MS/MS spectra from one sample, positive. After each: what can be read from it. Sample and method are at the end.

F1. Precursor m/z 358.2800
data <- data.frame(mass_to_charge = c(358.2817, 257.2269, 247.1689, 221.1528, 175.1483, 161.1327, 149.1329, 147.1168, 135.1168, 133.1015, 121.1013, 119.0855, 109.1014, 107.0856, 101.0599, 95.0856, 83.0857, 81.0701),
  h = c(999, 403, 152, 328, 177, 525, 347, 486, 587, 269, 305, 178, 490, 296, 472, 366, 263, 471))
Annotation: Fragments with one fitting formula: 147.1168 C11H15+, 135.1168 C10H15+, 109.1014 C8H13+. No formula scored well. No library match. tR 337 s.

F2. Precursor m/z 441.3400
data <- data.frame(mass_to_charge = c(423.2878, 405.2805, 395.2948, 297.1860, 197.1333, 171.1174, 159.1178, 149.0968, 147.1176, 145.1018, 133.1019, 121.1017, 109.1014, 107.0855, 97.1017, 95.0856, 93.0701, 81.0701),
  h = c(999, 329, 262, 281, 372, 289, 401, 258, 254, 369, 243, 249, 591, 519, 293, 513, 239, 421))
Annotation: Fragments with one fitting formula: 109.1014 C8H13+, 107.0855 C8H11+, 95.0856 C7H11+. No formula scored well. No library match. tR 299 s.

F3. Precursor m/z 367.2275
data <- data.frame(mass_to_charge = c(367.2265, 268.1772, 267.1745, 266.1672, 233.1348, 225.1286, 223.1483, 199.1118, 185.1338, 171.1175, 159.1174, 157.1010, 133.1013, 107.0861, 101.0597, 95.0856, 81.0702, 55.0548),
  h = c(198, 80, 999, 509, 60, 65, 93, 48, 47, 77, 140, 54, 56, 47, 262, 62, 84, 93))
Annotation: Main product ions: 267.1745 C19H23O+, 159.1174 C12H15+, 101.0597 C5H9O2+. Tentative composition C24H31O3+. tR 297 s.

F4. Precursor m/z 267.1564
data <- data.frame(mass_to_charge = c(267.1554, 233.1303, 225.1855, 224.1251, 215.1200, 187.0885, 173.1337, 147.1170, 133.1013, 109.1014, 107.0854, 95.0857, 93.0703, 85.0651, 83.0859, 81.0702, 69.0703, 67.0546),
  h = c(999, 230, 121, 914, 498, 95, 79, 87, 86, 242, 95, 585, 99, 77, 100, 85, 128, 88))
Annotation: Tentative composition C13H24NaO4+. Another ion of the same compound would help confirm this. tR 327 s.

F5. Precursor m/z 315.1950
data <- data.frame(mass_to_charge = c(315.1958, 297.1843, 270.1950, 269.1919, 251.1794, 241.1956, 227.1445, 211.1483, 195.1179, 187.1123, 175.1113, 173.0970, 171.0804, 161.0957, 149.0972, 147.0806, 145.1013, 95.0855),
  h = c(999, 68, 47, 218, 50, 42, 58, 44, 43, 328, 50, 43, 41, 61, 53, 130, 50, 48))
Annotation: Neutral losses: H2O to 297.1843, CH2O2 + H2O to 251.1794, C2H2O3 to 241.1956. Assigned ions: 297.1843 C20H25O2+, 187.1123 C13H15O+, 161.0957 C11H13O+, 147.0806 C10H11O+. [M+H]+ of C20H26O3; a weak lead is CC(C)c1ccc2c(c1)C(=O)CC1C(C)(C(=O)O)CCCC21C or something close to it. Likely class: Prenol lipids. tR 332 s.
Structure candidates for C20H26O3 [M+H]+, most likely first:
- 0.45 CC(C)c1ccc2c(c1)C(=O)CC1C(C)(C(=O)O)CCCC21C
- 0.08 CC(C)c1ccc2c(c1)C(=O)CC1C(C)(OC=O)CCCC21C
- 0.06 12-Oxograndiflorenic acid, C=C1CC23CCC4C(C)(C(=O)O)CCCC4(C)C2=CC(=O)C1C3
- 0.05 CC(C)c1ccc2c(c1)CC(=O)C1C(C)(C(=O)O)CCCC21C
- 0.04 CC(C)c1ccc2c(c1)C(=O)CC1(C)C(C(=O)O)CCCC21C
- 0.32 other

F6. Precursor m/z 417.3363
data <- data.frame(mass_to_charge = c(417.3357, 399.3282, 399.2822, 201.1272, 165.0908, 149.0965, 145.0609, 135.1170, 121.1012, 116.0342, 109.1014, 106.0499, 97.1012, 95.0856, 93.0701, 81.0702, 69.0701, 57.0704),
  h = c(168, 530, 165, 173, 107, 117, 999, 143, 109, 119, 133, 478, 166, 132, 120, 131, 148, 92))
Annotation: Assigned ions: 201.1272 C14H17O+, 135.1170 C10H15+, 109.1014 C8H13+, 97.1012 C7H13+, 95.0856 C7H11+, 69.0701 C5H9+. Composition C27H45O3+; not identified further. tR 361 s.

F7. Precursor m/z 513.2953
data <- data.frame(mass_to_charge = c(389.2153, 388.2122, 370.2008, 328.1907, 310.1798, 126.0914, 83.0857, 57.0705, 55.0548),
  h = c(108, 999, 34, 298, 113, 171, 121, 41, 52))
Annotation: Main product ions: 388.2122 C22H30NO5+, 328.1907 C20H26NO3+. Likely formula C29H40N2O6 ([M+H]+, ion C29H41N2O6+). tR 355 s.

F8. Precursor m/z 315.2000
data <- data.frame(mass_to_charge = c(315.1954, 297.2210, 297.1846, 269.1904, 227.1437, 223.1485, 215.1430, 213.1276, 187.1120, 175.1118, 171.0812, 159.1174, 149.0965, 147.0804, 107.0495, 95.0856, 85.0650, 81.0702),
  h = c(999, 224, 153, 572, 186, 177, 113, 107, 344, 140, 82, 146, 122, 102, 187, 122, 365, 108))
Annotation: Fragments with one fitting formula: 107.0495 C7H7O+, 95.0856 C7H11+, 85.0650 C5H9O+. No formula scored well. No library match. tR 299 s.

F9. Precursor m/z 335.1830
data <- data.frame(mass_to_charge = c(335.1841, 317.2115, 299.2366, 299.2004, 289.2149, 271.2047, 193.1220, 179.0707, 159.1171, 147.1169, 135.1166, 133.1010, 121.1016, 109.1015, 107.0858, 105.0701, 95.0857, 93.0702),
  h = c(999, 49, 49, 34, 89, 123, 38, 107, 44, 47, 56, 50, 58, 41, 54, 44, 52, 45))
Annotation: Peaks explained: 179.0707 C10H11O3+, 121.1016 C9H13+. Tentative composition C17H28NaO5+. tR 302 s.

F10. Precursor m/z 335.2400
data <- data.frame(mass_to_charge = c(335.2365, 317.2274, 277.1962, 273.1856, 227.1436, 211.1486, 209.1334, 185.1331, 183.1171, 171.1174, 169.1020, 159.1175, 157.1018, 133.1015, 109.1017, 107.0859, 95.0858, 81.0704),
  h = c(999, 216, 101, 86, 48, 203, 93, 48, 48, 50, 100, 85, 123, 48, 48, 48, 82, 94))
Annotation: Fragments with one fitting formula: 159.1175 C12H15+, 95.0858 C7H11+, 81.0704 C6H9+. No formula scored well. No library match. tR 331 s.

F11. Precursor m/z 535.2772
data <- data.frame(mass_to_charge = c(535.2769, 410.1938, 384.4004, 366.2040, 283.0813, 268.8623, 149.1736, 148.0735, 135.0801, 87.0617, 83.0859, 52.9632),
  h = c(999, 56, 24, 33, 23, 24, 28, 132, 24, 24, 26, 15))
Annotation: Likely formula C29H40N2O6 ([M+Na]+, ion C29H40N2NaO6+). Another ion of the same compound would help confirm this. tR 355 s.

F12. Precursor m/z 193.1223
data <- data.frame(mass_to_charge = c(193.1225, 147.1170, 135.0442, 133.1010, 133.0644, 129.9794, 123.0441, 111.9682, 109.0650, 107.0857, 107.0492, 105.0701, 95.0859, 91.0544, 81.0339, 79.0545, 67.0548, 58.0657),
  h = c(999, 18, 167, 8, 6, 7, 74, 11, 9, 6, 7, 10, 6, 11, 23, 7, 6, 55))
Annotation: Neutral losses: CH2O2 to 147.1170. Main product ions: 135.0442 C8H7O2+, 123.0441 C7H7O2+. Likely formula C12H16O2 ([M+H]+, ion C12H17O2+). tR 371 s.

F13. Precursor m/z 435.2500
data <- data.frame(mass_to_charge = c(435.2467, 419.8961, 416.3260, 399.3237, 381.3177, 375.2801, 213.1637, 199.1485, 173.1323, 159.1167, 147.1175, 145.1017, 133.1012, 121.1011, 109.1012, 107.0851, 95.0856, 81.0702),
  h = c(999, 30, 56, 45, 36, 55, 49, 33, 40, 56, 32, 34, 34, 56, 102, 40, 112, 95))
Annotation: Fragments with one fitting formula: 109.1012 C8H13+, 95.0856 C7H11+, 81.0702 C6H9+. Ranked ion formulas (unconfirmed): C21H40O7P+ 0.45. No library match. tR 315 s.

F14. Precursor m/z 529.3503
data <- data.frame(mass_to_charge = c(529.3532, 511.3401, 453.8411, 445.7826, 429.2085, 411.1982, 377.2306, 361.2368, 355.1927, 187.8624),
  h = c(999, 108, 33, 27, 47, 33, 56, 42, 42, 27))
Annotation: Neutral losses: H2O to 511.3401. Tentative composition C30H50NaO6+. tR 323 s.

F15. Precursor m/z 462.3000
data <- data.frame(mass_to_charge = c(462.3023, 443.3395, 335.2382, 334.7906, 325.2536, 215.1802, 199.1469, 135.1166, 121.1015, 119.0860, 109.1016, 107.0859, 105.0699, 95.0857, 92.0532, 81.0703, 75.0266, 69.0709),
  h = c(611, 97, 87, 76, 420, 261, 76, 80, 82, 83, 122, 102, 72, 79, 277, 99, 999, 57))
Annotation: Fragments with one fitting formula: 109.1016 C8H13+, 107.0859 C8H11+, 81.0703 C6H9+. No formula scored well. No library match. tR 338 s.

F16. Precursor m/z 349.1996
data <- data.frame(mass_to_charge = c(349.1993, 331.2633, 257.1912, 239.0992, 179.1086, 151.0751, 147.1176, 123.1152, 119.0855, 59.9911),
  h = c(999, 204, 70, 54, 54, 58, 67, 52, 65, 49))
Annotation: Fragments with one fitting formula: 147.1176 C11H15+, 119.0855 C9H11+. No formula scored well. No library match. tR 357 s.

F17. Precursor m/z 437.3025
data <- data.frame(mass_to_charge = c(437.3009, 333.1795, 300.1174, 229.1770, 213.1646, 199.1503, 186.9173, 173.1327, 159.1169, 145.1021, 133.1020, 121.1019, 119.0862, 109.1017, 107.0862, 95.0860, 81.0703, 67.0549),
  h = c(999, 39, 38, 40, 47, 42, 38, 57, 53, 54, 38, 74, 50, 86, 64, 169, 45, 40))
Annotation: Main product ions: 109.1017 C8H13+, 95.0860 C7H11+. Tentative composition C27H42NaO3+. tR 359 s.
Structure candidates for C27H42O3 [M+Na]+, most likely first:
- 0.07 delta7-Dafachronic acid, CC(CCCC(C)C1CCC2C3=CCC4CC(=O)CCC4(C)C3CCC21C)C(=O)O
- 0.06 Delta4-dafachronate, CC(CCCC(C)C1CCC2C3CCC4=CC(=O)CCC4(C)C3CCC12C)C(=O)O
- 0.04 20S-Hydroxycholest-4-en-3,16-dione, CC(C)CCCC(C)(O)C1C(=O)CC2C3CCC4=CC(=O)CCC4(C)C3CCC21C
- 0.83 other

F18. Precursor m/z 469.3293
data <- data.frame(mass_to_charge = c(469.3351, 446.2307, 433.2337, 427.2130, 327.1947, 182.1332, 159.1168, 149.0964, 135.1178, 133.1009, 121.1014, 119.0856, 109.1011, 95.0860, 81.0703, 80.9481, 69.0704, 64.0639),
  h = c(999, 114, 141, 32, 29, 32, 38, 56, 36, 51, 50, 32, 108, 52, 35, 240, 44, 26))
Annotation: Fragments with one fitting formula: 149.0964 C10H13O+, 109.1011 C8H13+, 95.0860 C7H11+. No formula scored well. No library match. tR 332 s.

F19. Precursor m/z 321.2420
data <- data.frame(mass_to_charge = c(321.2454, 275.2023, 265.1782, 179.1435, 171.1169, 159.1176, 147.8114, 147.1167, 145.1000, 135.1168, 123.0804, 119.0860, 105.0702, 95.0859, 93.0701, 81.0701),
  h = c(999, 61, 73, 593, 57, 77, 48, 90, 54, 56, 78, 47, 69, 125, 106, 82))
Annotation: Ranked ion formulas (unconfirmed): C20H33O3+ 0.89. Assuming C20H33O3+: peaks explained: 179.1435 C12H19O+, 95.0859 C7H11+. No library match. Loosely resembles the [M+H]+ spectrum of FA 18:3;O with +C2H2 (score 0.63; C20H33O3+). tR 302 s.

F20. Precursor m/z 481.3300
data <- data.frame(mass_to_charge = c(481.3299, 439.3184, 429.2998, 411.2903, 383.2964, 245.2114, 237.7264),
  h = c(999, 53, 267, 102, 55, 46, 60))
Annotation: Tentative composition C29H46NaO4+. Another ion of the same compound would help confirm this. tR 358 s.

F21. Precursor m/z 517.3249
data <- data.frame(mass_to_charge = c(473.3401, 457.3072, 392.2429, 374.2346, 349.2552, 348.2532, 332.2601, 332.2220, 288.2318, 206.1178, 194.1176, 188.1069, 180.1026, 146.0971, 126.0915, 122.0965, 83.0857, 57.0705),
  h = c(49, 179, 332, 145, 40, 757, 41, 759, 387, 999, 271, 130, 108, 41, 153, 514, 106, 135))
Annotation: Fragments: 392.2429 C22H34NO5+, 348.2532 C21H34NO3+, 332.2220 C20H30NO3+, 288.2318 C19H30NO+, 206.1178 C12H16NO2+, 122.0965 C8H12N+. Tentative composition C29H45N2O6+. tR 347 s.

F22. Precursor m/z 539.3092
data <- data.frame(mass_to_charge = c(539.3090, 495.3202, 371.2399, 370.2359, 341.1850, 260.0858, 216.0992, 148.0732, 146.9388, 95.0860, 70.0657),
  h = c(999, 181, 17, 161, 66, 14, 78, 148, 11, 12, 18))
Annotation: Neutral losses: CO2 to 495.3202. Peaks explained: 495.3202 C28H44N2NaO4+, 370.2359 C21H33NNaO3+, 216.0992 C11H15NNaO2+, 148.0732 C7H11NNaO+, 95.0860 C7H11+, 70.0657 C4H8N+. Likely formula C29H44N2O6 ([M+Na]+, ion C29H44N2NaO6+). tR 345 s.

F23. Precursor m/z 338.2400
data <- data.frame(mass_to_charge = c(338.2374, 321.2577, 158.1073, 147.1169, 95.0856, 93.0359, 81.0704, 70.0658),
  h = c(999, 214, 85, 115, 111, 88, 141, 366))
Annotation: Fragments with one fitting formula: 95.0856 C7H11+, 81.0704 C6H9+, 70.0658 C4H8N+. Possible markers: 70.0658 (proline immonium). No formula scored well. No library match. tR 339 s.

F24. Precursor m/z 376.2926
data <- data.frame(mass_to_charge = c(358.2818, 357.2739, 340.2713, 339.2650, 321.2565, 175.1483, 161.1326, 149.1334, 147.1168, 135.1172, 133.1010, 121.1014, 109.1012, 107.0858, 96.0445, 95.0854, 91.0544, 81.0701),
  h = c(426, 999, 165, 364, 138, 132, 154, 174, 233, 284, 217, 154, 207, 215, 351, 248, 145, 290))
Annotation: Neutral losses: H2O to 358.2818, 2 H2O to 340.2713. Fragments with one fitting formula: 135.1172 C10H15+, 96.0445 C5H6NO+, 81.0701 C6H9+. No formula scored well. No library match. tR 347 s.

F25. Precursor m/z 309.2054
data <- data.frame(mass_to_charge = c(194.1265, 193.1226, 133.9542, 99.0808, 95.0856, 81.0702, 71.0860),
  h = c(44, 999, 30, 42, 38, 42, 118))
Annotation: Fragments: 193.1226 C12H17O2+, 71.0860 C5H11+. Likely formula C18H28O4 ([M+H]+, ion C18H29O4+). tR 371 s.

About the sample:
Organism: Rattus norvegicus
Mass spectrometer: Q Exactive
Preparation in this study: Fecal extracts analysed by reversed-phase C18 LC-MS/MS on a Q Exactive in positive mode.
Material: feces
Treatment: prebiotic diet
Setting: chronic disruption of rhythms
Dataset: ONR Primary - Rat - fecal
